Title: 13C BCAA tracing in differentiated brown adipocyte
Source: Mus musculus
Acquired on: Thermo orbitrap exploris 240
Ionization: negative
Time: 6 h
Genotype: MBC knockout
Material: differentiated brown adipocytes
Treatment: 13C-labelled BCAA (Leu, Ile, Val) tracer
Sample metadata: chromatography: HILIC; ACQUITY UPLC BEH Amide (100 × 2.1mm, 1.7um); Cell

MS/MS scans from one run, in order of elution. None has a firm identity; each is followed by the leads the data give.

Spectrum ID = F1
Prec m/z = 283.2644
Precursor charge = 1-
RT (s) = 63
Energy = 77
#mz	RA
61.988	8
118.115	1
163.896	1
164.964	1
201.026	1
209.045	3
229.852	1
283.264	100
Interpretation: Ion formula C18H35O2-; adduct and structure open.

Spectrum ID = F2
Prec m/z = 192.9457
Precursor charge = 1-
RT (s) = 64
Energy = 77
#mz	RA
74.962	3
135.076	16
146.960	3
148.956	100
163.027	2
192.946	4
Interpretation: Reads as inorganic or metal-containing ion.

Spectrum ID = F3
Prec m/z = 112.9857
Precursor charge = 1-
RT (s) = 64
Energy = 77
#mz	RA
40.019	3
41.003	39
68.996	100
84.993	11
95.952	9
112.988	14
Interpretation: Likely Trifluoroacetic acid, O=C(O)C(F)(F)F (C2HF3O2, [M-H]-). Class: Carboxylic acids and derivatives.
Candidates for C2HF3O2 [M-H]-, with the chance of each: Trifluoroacetic acid, O=C(O)C(F)(F)F 0.81; other 0.19

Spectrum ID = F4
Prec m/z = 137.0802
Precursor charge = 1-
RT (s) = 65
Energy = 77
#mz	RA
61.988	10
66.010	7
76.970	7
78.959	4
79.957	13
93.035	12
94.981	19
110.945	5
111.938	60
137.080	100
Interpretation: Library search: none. No formula scored well.

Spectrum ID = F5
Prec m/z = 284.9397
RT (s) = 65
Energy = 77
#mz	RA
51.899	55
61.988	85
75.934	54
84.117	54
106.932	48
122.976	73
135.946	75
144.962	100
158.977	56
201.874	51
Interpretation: Reads as inorganic or metal-containing ion.

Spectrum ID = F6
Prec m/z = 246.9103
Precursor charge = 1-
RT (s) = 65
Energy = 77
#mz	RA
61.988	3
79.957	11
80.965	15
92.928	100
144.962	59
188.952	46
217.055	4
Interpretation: Reads as inorganic or metal-containing ion.

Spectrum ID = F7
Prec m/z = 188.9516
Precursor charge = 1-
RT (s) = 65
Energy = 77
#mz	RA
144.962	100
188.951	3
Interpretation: Likely formula C7H4Cl2O2 ([M-H]-, ion C7H3Cl2O2-). A better scan would help confirm this.
Candidates for C7H4Cl2O2 [M-H]-, with the chance of each: 2,4-Dichlorobenzoic acid, O=C(O)c1ccc(Cl)cc1Cl 0.37; 3,4-dichlorobenzoic acid, O=C(O)c1ccc(Cl)c(Cl)c1 0.13; 2,5-dichlorobenzoic acid, O=C(O)c1cc(Cl)ccc1Cl 0.12; other 0.38

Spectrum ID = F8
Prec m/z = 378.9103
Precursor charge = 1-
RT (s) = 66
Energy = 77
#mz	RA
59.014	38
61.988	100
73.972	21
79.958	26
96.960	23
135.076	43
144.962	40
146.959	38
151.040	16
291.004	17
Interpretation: Ion formula C14H7Cl4O4-; adduct and structure open. This ion alone may not settle the call. Much of the strong signal is not assigned to this ion.

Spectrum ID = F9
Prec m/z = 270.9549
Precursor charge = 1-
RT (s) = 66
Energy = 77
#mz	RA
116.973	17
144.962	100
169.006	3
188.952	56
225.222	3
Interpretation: Reads as inorganic or metal-containing ion.

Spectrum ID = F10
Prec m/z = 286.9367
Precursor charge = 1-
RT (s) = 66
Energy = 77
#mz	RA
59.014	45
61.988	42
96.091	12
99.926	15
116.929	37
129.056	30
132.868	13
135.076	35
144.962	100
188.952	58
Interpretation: Reads as inorganic or metal-containing ion. A better scan would help confirm this.

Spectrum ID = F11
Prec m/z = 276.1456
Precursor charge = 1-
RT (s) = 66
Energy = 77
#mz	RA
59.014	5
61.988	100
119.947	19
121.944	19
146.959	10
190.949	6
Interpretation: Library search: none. Formula candidates: C12H22NO6-, score 0.49. The spectrum may be mixed.

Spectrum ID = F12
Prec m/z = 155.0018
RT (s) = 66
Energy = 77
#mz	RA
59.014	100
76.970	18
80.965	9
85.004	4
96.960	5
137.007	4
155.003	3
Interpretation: [M+CH3COO]- of CH4O3S; best candidate, uncertain: Methanesulfonic acid, CS(=O)(=O)O. This ion alone may not settle the call.

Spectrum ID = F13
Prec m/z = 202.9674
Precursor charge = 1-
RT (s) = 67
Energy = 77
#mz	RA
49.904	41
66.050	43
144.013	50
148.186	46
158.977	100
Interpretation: Ion formula C8H5Cl2O2-; adduct and structure open. A better scan would help confirm this. Much of the strong signal is not assigned to this ion. The spectrum may be mixed.

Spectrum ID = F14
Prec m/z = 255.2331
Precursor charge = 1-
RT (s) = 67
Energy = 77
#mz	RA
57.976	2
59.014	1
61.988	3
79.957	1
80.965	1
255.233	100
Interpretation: Ion formula C16H31O2-; adduct and structure open. A better scan would help confirm this.

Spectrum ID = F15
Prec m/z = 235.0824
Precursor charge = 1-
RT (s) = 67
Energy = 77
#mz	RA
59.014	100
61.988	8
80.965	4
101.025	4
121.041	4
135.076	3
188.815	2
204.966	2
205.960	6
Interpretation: Tentative composition C9H15O7-. The call may need more than this one scan.

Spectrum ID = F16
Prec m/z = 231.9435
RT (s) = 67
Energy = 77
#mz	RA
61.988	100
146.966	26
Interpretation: Reads as inorganic or metal-containing ion.

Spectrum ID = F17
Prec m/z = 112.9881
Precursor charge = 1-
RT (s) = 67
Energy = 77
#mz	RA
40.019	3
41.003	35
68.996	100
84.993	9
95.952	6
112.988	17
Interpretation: Main product ions: 84.993 C3HO3-, 41.003 C2HO-. Likely formula C4H2O4 ([M-H]-, ion C4HO4-).

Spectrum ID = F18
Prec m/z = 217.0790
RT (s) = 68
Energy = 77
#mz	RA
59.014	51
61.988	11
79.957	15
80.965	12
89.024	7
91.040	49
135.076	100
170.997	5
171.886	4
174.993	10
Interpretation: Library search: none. No formula scored well. Fragments with one fitting formula: 91.040 C3H7O3-, 89.024 C3H5O3-, 59.014 C2H3O2-.

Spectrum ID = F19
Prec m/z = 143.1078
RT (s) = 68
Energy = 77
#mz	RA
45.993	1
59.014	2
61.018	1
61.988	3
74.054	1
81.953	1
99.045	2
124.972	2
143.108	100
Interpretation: Fragment formulas: 99.045 C5H7O2-, 59.014 C2H3O2-. Ion formula C8H15O2-; adduct and structure open.

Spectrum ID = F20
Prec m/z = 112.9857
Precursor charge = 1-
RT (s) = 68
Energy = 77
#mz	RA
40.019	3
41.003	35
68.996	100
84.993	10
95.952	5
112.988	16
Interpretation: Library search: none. No formula scored well. Precursor loses CO2 to 68.996. Fragments with one fitting formula: 41.003 C2HO-.

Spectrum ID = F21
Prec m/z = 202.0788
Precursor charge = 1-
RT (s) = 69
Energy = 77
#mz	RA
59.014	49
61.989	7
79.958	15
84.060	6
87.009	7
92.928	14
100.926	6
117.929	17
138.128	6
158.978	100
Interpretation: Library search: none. No formula scored well.

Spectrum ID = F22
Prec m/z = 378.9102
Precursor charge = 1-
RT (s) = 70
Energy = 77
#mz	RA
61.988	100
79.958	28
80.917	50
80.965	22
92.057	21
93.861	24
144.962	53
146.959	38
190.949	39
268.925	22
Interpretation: Reads as inorganic or metal-containing ion.

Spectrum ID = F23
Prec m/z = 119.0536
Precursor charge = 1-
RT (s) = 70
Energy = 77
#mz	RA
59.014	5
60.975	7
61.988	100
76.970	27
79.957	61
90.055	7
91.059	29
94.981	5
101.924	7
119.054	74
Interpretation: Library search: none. No formula scored well. Precursor loses CO to 91.059.

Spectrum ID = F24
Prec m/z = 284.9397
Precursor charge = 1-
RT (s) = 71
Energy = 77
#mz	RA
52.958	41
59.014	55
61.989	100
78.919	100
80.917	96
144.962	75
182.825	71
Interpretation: Reads as inorganic or metal-containing ion.

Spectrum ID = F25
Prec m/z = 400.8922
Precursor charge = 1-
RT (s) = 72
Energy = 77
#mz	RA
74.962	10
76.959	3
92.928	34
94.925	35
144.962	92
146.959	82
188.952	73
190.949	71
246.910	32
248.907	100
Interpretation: Reads as inorganic or metal-containing ion.

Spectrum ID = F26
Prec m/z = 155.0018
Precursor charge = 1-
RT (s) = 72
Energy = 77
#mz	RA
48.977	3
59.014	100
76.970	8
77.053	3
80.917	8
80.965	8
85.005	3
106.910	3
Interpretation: Tentative composition C3H7O5S-. A better scan would help confirm this.

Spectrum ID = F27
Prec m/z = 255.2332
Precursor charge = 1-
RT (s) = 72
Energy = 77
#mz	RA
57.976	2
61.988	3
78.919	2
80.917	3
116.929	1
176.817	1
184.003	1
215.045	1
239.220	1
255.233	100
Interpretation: Ion formula C16H31O2-; adduct and structure open. A better scan would help confirm this.

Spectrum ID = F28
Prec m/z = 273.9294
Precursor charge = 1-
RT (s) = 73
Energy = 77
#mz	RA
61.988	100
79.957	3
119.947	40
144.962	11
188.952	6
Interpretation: Reads as inorganic or metal-containing ion.

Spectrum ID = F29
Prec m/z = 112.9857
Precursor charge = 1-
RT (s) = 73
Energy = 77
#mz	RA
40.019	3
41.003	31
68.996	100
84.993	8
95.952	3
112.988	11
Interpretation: Likely Trifluoroacetic acid, O=C(O)C(F)(F)F (C2HF3O2, [M-H]-). Class: Carboxylic acids and derivatives.
Candidates for C2HF3O2 [M-H]-, with the chance of each: Trifluoroacetic acid, O=C(O)C(F)(F)F 0.81; other 0.19

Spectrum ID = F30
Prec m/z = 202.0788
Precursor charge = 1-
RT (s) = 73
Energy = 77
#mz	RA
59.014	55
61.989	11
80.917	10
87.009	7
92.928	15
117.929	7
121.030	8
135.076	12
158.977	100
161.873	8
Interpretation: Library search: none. No formula scored well.
